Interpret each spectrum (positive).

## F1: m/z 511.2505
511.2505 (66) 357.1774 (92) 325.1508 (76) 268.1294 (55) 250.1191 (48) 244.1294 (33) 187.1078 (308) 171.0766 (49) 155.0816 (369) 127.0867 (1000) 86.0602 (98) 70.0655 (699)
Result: [M+H]+ of C22H34N6O8; a weak lead is CC(NC(=O)C1CCCN1C(=O)CNC(=O)C1CC(O)CN1C(=O)C1CCCN1C(=O)CN)C(=O)O or something close to it. Confidence 0.65. RT 0.9 min.
Peaks:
- 70.0655 C4H8N+
- 86.0602 C4H8NO+
- 127.0867 C6H11N2O+
- 155.0816 C7H11N2O2+
- 171.0766 C7H11N2O3+
- 187.1078 C8H15N2O3+
- 250.1191 C12H16N3O3+
- 268.1294 C12H18N3O4+
- 325.1508 C14H21N4O5+
- 357.1774 C15H25N4O6+
- 511.2505 precursor
Structure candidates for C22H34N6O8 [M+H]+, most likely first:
- CC(NC(=O)C1CCCN1C(=O)CNC(=O)C1CC(O)CN1C(=O)C1CCCN1C(=O)CN)C(=O)O 65%
- none of these 35%

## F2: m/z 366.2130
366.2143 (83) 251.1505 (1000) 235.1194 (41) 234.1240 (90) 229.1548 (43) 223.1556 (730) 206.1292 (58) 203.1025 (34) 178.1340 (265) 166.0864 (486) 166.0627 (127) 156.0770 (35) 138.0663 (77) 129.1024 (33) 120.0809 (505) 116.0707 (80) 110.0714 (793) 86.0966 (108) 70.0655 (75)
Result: [M+H]+ of C17H27N5O4; a weak lead is CC(C)CC(N)C(=O)NC(Cc1cnc[nH]1)C(=O)N1CCCC1C(=O)O or something close to it. Confidence 0.52. RT 0.9 min.
Peaks:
- 70.0655 C4H8N+
- 86.0966 C5H12N+
- 110.0714 C5H8N3+
- 116.0707 C5H10NO2+
- 120.0809 C8H10N+
- 138.0663 C6H8N3O+
- 166.0627 C9H10O3+•
- 166.0864 C9H12NO2+
- 178.1340 C10H16N3+
- 206.1292 C11H16N3O+
- 223.1556 C11H19N4O+
- 229.1548 C11H21N2O3+
- 234.1240 C12H16N3O2+
- 235.1194 C11H15N4O2+
- 251.1505 C12H19N4O2+
- 366.2143 precursor
Structure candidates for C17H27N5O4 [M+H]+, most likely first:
- CC(C)CC(N)C(=O)NC(Cc1cnc[nH]1)C(=O)N1CCCC1C(=O)O 39%
- CCC(C)C(N)C(=O)NC(Cc1cnc[nH]1)C(=O)N1CCCC1C(=O)O 17%
- none of these 44%

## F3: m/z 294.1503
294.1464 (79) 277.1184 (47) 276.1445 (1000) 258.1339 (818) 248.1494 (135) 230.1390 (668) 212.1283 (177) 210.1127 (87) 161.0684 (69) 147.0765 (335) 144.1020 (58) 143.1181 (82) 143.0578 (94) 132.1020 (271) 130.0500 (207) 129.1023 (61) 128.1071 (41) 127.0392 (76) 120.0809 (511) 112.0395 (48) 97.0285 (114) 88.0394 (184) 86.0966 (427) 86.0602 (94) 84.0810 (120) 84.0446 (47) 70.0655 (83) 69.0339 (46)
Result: By mass alone: 147.0765 C5H11N2O3+, 144.1020 C7H14NO2+, 143.1181 C7H15N2O+, 132.1020 C6H14NO2+, 130.0500 C5H8NO3+, 120.0809 C8H10N+, 97.0285 C5H5O2+, 88.0394 C3H6NO2+, 86.0966 C5H12N+, 86.0602 C4H8NO+, 84.0810 C5H10N+, 70.0655 C4H8N+. Often a marker: 120.0809 (phenylalanine immonium), 86.0966 (leucine or isoleucine immonium); isomers are possible. No confident formula. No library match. RT 1.0 min.

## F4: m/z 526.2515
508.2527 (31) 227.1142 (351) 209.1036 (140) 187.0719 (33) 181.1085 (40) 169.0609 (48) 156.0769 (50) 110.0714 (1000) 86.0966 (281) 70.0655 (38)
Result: By mass alone: 156.0769 C6H10N3O2+, 110.0714 C5H8N3+, 86.0966 C5H12N+. Often a marker: 110.0714 (histidine immonium), 86.0966 (leucine or isoleucine immonium); isomers are possible. No confident formula. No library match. RT 1.0 min.

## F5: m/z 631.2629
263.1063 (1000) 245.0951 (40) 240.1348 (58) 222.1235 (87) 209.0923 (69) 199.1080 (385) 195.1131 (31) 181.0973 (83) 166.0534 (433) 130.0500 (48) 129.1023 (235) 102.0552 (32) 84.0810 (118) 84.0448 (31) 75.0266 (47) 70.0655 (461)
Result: By mass alone: 129.1023 C6H13N2O+, 84.0810 C5H10N+, 70.0655 C4H8N+. Often a marker: 70.0655 (proline immonium); isomers are possible. No confident formula. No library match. RT 1.0 min.

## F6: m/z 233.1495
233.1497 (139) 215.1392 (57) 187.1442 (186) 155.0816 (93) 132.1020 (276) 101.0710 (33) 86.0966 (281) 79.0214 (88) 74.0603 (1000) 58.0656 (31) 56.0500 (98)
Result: Ion C10H21N2O4+, likely [M+H]+ of C10H20N2O4; structure open. Confidence 0.99. RT 1.0 min.
Peaks:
- 56.0500 C3H6N+
- 74.0603 C3H8NO+
- 86.0966 C5H12N+
- 132.1020 C6H14NO2+
- 155.0816 C7H11N2O2+
- 187.1442 C9H19N2O2+
- 215.1392 C10H19N2O3+
- 233.1497 precursor
Structure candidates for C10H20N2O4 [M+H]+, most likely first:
- Threonylleucine, CC(C)CC(NC(=O)C(N)C(C)O)C(=O)O 30%
- Thr-Ile, CCC(C)C(NC(=O)C(N)C(C)O)C(=O)O 10%
- none of these 60%

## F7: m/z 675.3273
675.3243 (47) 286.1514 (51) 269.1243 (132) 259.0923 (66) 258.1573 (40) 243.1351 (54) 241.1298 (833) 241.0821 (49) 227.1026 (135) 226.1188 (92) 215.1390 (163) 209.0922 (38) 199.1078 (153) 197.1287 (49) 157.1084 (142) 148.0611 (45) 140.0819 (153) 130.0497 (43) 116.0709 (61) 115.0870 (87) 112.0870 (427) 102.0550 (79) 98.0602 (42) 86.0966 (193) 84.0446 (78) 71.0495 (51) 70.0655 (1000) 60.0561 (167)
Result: [M+H]+ of C27H46N8O12; a weak lead is CC(C)CC(NC(=O)C(CCC(=O)O)NC(=O)C(N)CCCN=C(N)N)C(=O)NC(CCC(=O)O)C(=O)NC(CCC(=O)O)C(=O)O or something close to it. Confidence 0.50. RT 1.0 min.
Peaks:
- 70.0655 C4H8N+
- 71.0495 C4H7O+
- 84.0446 C4H6NO+
- 86.0966 C5H12N+
- 98.0602 C5H8NO+
- 102.0550 C4H8NO2+
- 112.0870 C5H10N3+
- 115.0870 C5H11N2O+
- 116.0709 C5H10NO2+
- 130.0497 C5H8NO3+
- 140.0819 C6H10N3O+
- 157.1084 C6H13N4O+
- 197.1287 C10H17N2O2+
- 199.1078 C9H15N2O3+
- 215.1390 C10H19N2O3+
- 226.1188 C10H16N3O3+
- 227.1026 C10H15N2O4+
- 241.0821 C10H13N2O5+
- 241.1298 C10H17N4O3+
- 259.0923 C10H15N2O6+
- 286.1514 C11H20N5O4+
- 675.3243 precursor

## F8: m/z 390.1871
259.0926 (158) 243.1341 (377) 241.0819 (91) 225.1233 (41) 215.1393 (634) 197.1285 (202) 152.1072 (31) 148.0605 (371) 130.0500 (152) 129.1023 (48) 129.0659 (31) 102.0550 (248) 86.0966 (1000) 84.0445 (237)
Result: [M+H]+ of C16H27N3O8; a weak lead is Leu-Glu-Glu, CC(C)CC(N)C(=O)NC(CCC(=O)O)C(=O)NC(CCC(=O)O)C(=O)O or something close to it. Confidence 0.52. RT 1.0 min.
Peaks:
- 84.0445 C4H6NO+
- 86.0966 C5H12N+
- 102.0550 C4H8NO2+
- 129.1023 C6H13N2O+
- 130.0500 C5H8NO3+
- 148.0605 C5H10NO4+
- 197.1285 C10H17N2O2+
- 215.1393 C10H19N2O3+
- 225.1233 C11H17N2O3+
- 241.0819 C10H13N2O5+
- 243.1341 C11H19N2O4+
- 259.0926 C10H15N2O6+
Structure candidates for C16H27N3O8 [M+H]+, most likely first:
- Leu-Glu-Glu, CC(C)CC(N)C(=O)NC(CCC(=O)O)C(=O)NC(CCC(=O)O)C(=O)O 40%
- Ile-Glu-Glu, CCC(C)C(N)C(=O)NC(CCC(=O)O)C(=O)NC(CCC(=O)O)C(=O)O 6%
- none of these 54%

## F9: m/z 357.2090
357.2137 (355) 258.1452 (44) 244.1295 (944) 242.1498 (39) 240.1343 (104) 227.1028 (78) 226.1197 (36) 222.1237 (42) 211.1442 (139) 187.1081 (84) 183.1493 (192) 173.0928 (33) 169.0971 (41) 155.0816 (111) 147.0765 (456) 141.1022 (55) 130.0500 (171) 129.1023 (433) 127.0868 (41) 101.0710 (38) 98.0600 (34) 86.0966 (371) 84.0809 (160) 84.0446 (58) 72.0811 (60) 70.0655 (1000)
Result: By mass alone: 155.0816 C7H11N2O2+, 147.0765 C5H11N2O3+, 130.0500 C5H8NO3+, 129.1023 C6H13N2O+, 86.0966 C5H12N+, 84.0809 C5H10N+, 84.0446 C4H6NO+, 72.0811 C4H10N+, 70.0655 C4H8N+. Often a marker: 86.0966 (leucine or isoleucine immonium), 84.0809 (lysine or pipecolate immonium), 70.0655 (proline immonium); isomers are possible. No confident formula. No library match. RT 1.0 min.

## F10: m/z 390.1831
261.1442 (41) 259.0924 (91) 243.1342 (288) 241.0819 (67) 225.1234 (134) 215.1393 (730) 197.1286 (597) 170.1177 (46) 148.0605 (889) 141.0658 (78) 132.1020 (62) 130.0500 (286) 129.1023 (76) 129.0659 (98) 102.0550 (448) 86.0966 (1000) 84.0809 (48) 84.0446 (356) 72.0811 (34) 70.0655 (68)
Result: By mass alone: 141.0658 C6H9N2O2+, 132.1020 C6H14NO2+, 130.0500 C5H8NO3+, 129.1023 C6H13N2O+, 129.0659 C5H9N2O2+, 102.0550 C4H8NO2+, 86.0966 C5H12N+, 84.0446 C4H6NO+, 70.0655 C4H8N+. Often a marker: 86.0966 (leucine or isoleucine immonium), 84.0446 (glutamate or glutamine fragment); isomers are possible. Formula candidates: C20H25FN3O4+ (95% of fragment height). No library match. RT 1.0 min.

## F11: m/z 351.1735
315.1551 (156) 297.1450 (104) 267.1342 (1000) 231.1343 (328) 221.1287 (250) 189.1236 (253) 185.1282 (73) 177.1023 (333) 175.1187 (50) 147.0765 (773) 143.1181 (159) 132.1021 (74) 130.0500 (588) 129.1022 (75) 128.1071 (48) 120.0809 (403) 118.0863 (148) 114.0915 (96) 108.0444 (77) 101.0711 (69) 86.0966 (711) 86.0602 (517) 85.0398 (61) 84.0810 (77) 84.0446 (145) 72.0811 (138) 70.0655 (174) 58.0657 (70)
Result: By mass alone: 147.0765 C5H11N2O3+, 143.1181 C7H15N2O+, 132.1021 C6H14NO2+, 130.0500 C5H8NO3+, 120.0809 C8H10N+, 118.0863 C5H12NO2+, 114.0915 C6H12NO+, 108.0444 C6H6NO+, 101.0711 C4H9N2O+, 86.0966 C5H12N+, 86.0602 C4H8NO+, 85.0398 C3H5N2O+, 84.0810 C5H10N+, 84.0446 C4H6NO+, 72.0811 C4H10N+, 70.0655 C4H8N+, 58.0657 C3H8N+. Often a marker: 120.0809 (phenylalanine immonium), 86.0966 (leucine or isoleucine immonium), 70.0655 (proline immonium); isomers are possible. No confident formula. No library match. RT 1.0 min.

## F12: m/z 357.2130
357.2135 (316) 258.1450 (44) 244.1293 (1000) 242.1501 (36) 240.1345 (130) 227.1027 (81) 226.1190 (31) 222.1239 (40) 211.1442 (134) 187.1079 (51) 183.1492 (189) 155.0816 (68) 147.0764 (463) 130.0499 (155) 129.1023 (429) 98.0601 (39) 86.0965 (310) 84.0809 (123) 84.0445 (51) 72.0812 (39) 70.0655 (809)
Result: [M+H]+ of C16H28N4O5; a weak lead is Ile-Pro-Gln, CCC(C)C(N)C(=O)N1CCCC1C(=O)NC(CCC(N)=O)C(=O)O or something close to it. Confidence 0.52. RT 1.0 min.
Peaks:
- 70.0655 C4H8N+
- 84.0445 C4H6NO+
- 84.0809 C5H10N+
- 86.0965 C5H12N+
- 129.1023 C6H13N2O+
- 130.0499 C5H8NO3+
- 147.0764 C5H11N2O3+
- 155.0816 C7H11N2O2+
- 183.1492 C10H19N2O+
- 187.1079 C8H15N2O3+
- 211.1442 C11H19N2O2+
- 227.1027 C10H15N2O4+
- 240.1345 C11H18N3O3+
- 244.1293 C10H18N3O4+
- 258.1450 C11H20N3O4+
- 357.2135 precursor
Structure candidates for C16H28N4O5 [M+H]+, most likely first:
- Leu-Pro-Gln, CC(C)CC(N)C(=O)N1CCCC1C(=O)NC(CCC(N)=O)C(=O)O 15%
- Ile-Pro-Gln, CCC(C)C(N)C(=O)N1CCCC1C(=O)NC(CCC(N)=O)C(=O)O 12%
- none of these 73%

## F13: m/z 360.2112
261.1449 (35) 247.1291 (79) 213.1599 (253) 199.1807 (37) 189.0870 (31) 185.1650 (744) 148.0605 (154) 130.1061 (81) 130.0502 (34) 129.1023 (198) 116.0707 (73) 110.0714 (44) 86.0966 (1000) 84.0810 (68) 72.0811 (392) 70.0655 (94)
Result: [M+H]+ of C16H29N3O6; a weak lead is Ile-Val-Glu, CCC(C)C(N)C(=O)NC(C(=O)NC(CCC(=O)O)C(=O)O)C(C)C or something close to it. Confidence 0.51. RT 1.1 min.
Peaks:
- 70.0655 C4H8N+
- 72.0811 C4H10N+
- 84.0810 C5H10N+
- 86.0966 C5H12N+
- 110.0714 C5H8N3+
- 116.0707 C5H10NO2+
- 129.1023 C6H13N2O+
- 148.0605 C5H10NO4+
- 185.1650 C10H21N2O+
- 213.1599 C11H21N2O2+
- 247.1291 C10H19N2O5+
Structure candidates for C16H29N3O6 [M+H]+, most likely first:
- Leu-Val-Glu, CC(C)CC(N)C(=O)NC(C(=O)NC(CCC(=O)O)C(=O)O)C(C)C 18%
- Ile-Val-Glu, CCC(C)C(N)C(=O)NC(C(=O)NC(CCC(=O)O)C(=O)O)C(C)C 9%
- Val-Leu-Glu, CC(C)CC(NC(=O)C(N)C(C)C)C(=O)NC(CCC(=O)O)C(=O)O 4%
- none of these 69%

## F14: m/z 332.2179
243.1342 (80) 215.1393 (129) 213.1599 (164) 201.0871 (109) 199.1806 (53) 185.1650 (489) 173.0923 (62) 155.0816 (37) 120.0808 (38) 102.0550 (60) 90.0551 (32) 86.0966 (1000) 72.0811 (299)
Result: Ion C15H30N3O5+, likely [M+H]+ of C15H29N3O5; structure open. Confidence 0.97. RT 1.1 min.
Peaks:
- 72.0811 C4H10N+
- 86.0966 C5H12N+
- 102.0550 C4H8NO2+
- 173.0923 C7H13N2O3+
- 185.1650 C10H21N2O+
- 199.1806 C11H23N2O+
- 201.0871 C8H13N2O4+
- 213.1599 C11H21N2O2+
- 215.1393 C10H19N2O3+
- 243.1342 C11H19N2O4+
Structure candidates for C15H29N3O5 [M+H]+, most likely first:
- Ile-Ile-Ser, CCC(C)C(N)C(=O)NC(C(=O)NC(CO)C(=O)O)C(C)CC 9%
- Ile-Leu-Ser, CCC(C)C(N)C(=O)NC(CC(C)C)C(=O)NC(CO)C(=O)O 8%
- Leu-Ile-Ser, CCC(C)C(NC(=O)C(N)CC(C)C)C(=O)NC(CO)C(=O)O 7%
- Leu-Leu-Ser, CC(C)CC(N)C(=O)NC(CC(C)C)C(=O)NC(CO)C(=O)O 5%
- none of these 71%

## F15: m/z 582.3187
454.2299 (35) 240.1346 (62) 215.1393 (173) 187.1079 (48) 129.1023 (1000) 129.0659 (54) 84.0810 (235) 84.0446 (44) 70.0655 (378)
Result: By mass alone: 129.1023 C6H13N2O+, 129.0659 C5H9N2O2+, 84.0810 C5H10N+, 70.0655 C4H8N+. Often a marker: 84.0810 (lysine or pipecolate immonium), 70.0655 (proline immonium); isomers are possible. Formula candidates: C32H44N3O7+ (96% of fragment height). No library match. RT 1.1 min.

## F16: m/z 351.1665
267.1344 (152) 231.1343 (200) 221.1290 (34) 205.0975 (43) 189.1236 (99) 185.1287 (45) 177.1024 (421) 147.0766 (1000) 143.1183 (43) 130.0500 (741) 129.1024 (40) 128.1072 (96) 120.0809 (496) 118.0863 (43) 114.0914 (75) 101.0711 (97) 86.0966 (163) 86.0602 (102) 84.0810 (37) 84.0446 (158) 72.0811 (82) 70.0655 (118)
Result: Likely Gly-Phe-Gln, NCC(=O)NC(Cc1ccccc1)C(=O)NC(CCC(N)=O)C(=O)O or a close isomer (C16H22N4O5, [M+H]+). Likely class: Carboxylic acids and derivatives. Confidence 0.75. RT 1.1 min.
Peaks:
- 70.0655 C4H8N+
- 72.0811 C4H10N+
- 84.0446 C4H6NO+
- 86.0602 C4H8NO+
- 86.0966 C5H12N+
- 101.0711 C4H9N2O+
- 114.0914 C6H12NO+
- 118.0863 C5H12NO2+
- 120.0809 C8H10N+
- 128.1072 C7H14NO+
- 130.0500 C5H8NO3+
- 143.1183 C7H15N2O+
- 147.0766 C5H11N2O3+
- 177.1024 C10H13N2O+
- 185.1287 C9H17N2O2+
- 189.1236 C8H17N2O3+
- 205.0975 C11H13N2O2+
- 231.1343 C10H19N2O4+
- 267.1344 C13H19N2O4+
Structure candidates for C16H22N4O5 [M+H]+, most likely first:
- Gly-Phe-Gln, NCC(=O)NC(Cc1ccccc1)C(=O)NC(CCC(N)=O)C(=O)O 75%
- none of these 25%

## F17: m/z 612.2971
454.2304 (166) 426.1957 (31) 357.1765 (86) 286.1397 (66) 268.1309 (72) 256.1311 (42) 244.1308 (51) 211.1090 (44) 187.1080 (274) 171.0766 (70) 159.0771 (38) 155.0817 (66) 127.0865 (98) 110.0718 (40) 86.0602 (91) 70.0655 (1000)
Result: Ion C26H42N7O10+, likely [M+H]+ of C26H41N7O10; structure open. Likely class: Polypeptides. Confidence 0.82. RT 1.1 min.
Peaks:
- 70.0655 C4H8N+
- 86.0602 C4H8NO+
- 127.0865 C6H11N2O+
- 155.0817 C7H11N2O2+
- 171.0766 C7H11N2O3+
- 187.1080 C8H15N2O3+
- 211.1090 C10H15N2O3+
- 244.1308 C11H14N7+
- 256.1311 C12H14N7+
- 268.1309 C13H14N7+
- 286.1397 C12H20N3O5+
- 454.2304 C20H32N5O7+

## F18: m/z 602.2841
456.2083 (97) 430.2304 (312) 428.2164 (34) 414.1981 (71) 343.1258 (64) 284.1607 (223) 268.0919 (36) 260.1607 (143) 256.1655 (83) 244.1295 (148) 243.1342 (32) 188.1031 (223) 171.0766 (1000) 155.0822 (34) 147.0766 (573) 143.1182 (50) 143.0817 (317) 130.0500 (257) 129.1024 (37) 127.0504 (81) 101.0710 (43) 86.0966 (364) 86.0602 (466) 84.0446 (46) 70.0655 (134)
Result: By mass alone: 171.0766 C7H11N2O3+, 147.0766 C5H11N2O3+, 143.1182 C7H15N2O+, 143.0817 C6H11N2O2+, 130.0500 C5H8NO3+, 127.0504 C5H7N2O2+, 86.0966 C5H12N+, 86.0602 C4H8NO+, 70.0655 C4H8N+. Often a marker: 86.0966 (leucine or isoleucine immonium); isomers are possible. No confident formula. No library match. RT 1.1 min.

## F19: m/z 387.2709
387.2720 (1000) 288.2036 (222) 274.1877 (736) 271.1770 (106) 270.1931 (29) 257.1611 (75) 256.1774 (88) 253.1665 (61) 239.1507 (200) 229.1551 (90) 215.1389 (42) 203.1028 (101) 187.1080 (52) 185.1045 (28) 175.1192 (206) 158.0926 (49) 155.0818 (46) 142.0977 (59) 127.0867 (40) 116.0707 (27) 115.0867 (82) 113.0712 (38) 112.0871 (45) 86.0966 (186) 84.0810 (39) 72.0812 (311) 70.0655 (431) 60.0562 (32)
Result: Ion C17H35N6O4+, likely [M+H]+ of C17H34N6O4; structure open. Confidence 0.98. RT 1.1 min.
Peaks:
- 70.0655 C4H8N+
- 72.0812 C4H10N+
- 84.0810 C5H10N+
- 86.0966 C5H12N+
- 112.0871 C5H10N3+
- 113.0712 C5H9N2O+
- 115.0867 C5H11N2O+
- 127.0867 C6H11N2O+
- 142.0977 C6H12N3O+
- 155.0818 C7H11N2O2+
- 158.0926 C6H12N3O2+
- 175.1192 C6H15N4O2+
- 187.1080 C8H15N2O3+
- 203.1028 C8H15N2O4+
- 215.1389 C10H19N2O3+
- 229.1551 C11H21N2O3+
- 239.1507 C11H19N4O2+
- 253.1665 C12H21N4O2+
- 256.1774 C11H22N5O2+
- 257.1611 C11H21N4O3+
- 271.1770 C12H23N4O3+
- 274.1877 C11H24N5O3+
- 288.2036 C12H26N5O3+
- 387.2720 precursor
Structure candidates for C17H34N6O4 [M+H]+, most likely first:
- Val-Arg-Ile, CCC(C)C(NC(=O)C(CCCN=C(N)N)NC(=O)C(N)C(C)C)C(=O)O 10%
- Val-Arg-Leu, CC(C)CC(NC(=O)C(CCCN=C(N)N)NC(=O)C(N)C(C)C)C(=O)O 9%
- none of these 81%

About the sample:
Species: Bacteroides thetaiotaomicron
Acquired on: Q Exactive
Preparation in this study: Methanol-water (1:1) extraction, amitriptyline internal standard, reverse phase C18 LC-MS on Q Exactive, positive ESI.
Treatment: none (BHI only)
Setting: anaerobic
Time: 0 h
Medium: diluted BHI
Extract: methanol-water (1:1)
Strain: VPI-5482
Method: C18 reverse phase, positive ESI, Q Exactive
Material: culture supernatant
Dose: 10 uL
Project: Bacteroides thetaiotaomicron
MassIVE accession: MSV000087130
